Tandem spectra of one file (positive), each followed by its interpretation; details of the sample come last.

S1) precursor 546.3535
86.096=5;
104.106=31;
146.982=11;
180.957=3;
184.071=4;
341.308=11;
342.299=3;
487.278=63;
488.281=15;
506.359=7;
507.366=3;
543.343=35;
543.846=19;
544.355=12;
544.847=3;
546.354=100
Losses from the precursor: C3H9N to 487.278. Likely the lipid LPC 18:0 (C26H54NO7P, [M+Na]+). (p = 0.86). Retention time: 324 s.

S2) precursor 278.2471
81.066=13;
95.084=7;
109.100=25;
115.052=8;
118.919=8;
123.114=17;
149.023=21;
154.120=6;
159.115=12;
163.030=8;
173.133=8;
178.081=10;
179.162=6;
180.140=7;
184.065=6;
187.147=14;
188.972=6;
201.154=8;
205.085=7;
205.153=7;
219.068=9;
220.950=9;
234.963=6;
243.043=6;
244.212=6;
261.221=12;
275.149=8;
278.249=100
Losses from the precursor: NH3 to 261.221. Best ion formula, uncertain: C18H32NO+. Retention time: 314 s.

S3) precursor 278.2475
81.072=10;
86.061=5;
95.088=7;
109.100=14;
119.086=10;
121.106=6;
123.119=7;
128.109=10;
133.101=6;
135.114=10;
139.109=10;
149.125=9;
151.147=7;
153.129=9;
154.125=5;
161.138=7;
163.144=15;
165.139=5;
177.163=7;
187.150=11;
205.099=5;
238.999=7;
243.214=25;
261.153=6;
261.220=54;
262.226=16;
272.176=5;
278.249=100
Losses from the precursor: NH3 to 261.220. The ion is C18H32NO+. Retention time: 316 s.

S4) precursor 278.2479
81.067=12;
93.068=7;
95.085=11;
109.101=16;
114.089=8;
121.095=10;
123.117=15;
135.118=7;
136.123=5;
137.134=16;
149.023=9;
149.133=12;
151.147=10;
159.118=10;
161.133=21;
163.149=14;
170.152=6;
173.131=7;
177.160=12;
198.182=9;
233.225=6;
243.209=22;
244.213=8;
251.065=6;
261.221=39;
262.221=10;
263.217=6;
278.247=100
Losses from the precursor: NH3 to 261.221, H2O + NH3 to 243.209, CH3NO to 233.225. A weak lead: FA 18:3 amide, C18H31NO, [M+H]+. Retention time: 315 s.

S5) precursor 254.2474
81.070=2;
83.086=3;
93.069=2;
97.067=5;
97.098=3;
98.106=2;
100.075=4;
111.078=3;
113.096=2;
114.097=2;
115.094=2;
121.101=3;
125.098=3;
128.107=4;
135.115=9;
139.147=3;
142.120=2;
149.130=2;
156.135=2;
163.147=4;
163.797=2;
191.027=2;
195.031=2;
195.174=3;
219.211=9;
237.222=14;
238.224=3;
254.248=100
Losses from the precursor: H2O + NH3 to 219.211, C3H9N to 195.174. A weak lead: FA 16:1 amide, C16H31NO, [M+H]+. (p = 0.58). Retention time: 342 s.

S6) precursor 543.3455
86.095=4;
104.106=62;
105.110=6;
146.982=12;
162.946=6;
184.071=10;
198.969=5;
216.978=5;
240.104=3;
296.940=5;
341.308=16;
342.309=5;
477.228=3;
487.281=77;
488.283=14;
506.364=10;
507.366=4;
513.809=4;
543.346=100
Losses from the precursor: C4H8 to 487.281. Low-mass fragments fit 104.106 C5H14NO+, 86.095 C5H12N+. Retention time: 324 s.

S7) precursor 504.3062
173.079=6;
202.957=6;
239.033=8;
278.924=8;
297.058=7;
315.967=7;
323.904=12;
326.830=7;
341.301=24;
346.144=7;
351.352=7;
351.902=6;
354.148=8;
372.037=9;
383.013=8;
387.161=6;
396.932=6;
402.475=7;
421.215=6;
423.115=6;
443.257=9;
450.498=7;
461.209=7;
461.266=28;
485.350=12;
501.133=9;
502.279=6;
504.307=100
The ion is C23H48NNaO7P+. This scan alone may not settle the call. Retention time: 321 s.

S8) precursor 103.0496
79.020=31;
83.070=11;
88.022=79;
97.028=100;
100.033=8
Best ion formula, uncertain: C3H7N2O2+. This scan alone may not settle the call. Some main peaks are unassigned, so the spectrum may be mixed. Retention time: 340 s.

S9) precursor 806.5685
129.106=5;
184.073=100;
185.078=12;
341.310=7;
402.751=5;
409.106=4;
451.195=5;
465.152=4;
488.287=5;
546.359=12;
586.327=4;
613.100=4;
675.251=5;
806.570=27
Likely the lipid PC 38:6 (C46H80NO8P, [M+H]+). (p = 0.75). Retention time: 314 s.

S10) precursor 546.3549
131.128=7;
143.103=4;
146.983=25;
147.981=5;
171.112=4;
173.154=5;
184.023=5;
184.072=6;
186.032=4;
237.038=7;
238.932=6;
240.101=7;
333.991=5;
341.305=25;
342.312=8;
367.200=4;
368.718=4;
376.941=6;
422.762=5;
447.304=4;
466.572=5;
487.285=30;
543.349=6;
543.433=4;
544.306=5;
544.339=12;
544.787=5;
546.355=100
The ion is C26H54NNaO7P+. This scan alone may not settle the call. Retention time: 315 s.

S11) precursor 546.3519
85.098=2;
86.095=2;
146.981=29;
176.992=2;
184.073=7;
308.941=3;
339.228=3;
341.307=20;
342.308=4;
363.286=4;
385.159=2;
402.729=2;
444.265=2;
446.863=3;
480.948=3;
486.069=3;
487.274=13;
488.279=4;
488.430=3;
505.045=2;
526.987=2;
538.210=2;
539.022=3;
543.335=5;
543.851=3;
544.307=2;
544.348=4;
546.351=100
Losses from the precursor: C3H9N to 487.274. A weak lead: LPC 18:0 or its isomer PC O-18:0, C26H54NO7P, [M+Na]+. (p = 0.56). Retention time: 313 s.

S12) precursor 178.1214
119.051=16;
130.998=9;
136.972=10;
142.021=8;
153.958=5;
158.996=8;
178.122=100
The ion is C11H16NO+. This scan alone may not settle the call. Retention time: 334 s.

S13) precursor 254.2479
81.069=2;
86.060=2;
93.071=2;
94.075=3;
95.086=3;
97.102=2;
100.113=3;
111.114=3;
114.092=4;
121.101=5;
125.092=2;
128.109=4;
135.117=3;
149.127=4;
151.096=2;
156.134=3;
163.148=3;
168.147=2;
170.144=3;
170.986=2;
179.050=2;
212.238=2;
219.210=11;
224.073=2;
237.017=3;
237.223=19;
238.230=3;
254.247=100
Losses from the precursor: H2O + NH3 to 219.210. The ion is C16H32NO+. Retention time: 329 s.

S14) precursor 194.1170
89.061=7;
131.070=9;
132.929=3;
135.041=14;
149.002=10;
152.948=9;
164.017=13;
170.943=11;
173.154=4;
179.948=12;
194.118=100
Best ion formula, uncertain: C11H16NO2+. Retention time: 302 s.

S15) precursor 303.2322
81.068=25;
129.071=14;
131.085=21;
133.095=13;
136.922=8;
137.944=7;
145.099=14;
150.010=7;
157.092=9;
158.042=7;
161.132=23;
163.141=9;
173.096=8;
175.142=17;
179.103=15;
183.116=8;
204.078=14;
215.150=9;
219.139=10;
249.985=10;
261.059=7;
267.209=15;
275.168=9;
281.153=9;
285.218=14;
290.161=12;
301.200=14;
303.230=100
Losses from the precursor: 2 H2O to 267.209. The ion is C20H31O2+. Retention time: 292 s.

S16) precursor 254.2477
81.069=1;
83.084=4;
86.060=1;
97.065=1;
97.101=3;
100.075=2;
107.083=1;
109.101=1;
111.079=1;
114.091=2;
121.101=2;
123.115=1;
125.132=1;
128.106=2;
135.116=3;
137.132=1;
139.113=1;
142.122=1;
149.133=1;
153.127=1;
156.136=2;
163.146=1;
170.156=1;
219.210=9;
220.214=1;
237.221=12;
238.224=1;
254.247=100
Losses from the precursor: NH3 to 237.221, H2O + NH3 to 219.210. C16H32NO+; most likely C16H31NO as [M+H]+. No structure assigned. Class: Fatty Acyls. (p = 0.90). Retention time: 332 s.

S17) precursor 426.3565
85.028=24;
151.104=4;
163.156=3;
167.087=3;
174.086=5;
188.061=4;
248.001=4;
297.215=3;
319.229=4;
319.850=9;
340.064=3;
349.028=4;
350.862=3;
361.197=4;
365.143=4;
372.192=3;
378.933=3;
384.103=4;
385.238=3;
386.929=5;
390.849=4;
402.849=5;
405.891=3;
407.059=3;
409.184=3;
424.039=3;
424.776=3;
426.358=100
Best ion formula, uncertain: C25H48NO4+. Retention time: 303 s.

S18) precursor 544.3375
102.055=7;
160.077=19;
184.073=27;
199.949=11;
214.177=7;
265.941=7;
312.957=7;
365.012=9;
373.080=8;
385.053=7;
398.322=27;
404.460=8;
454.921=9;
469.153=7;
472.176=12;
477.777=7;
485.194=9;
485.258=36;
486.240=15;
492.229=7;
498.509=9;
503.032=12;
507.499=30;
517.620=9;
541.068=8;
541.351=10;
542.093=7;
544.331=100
The ion is C26H52NNaO7P+. This scan alone may not settle the call. Retention time: 292 s.

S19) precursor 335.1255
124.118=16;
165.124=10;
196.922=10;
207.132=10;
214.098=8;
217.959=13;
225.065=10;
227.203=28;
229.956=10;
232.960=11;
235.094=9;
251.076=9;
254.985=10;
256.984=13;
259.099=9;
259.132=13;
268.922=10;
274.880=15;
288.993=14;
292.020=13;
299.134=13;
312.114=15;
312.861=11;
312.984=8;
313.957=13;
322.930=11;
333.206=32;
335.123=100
The ion is C19H20NaO4+. Another ion of the same compound would help confirm this. Some main peaks are unassigned, so the spectrum may be mixed. Retention time: 299 s.

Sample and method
Organism or sample type: Mus musculus
Acquired on: maXis
Run details: health: autism spectrum disorder model
Title: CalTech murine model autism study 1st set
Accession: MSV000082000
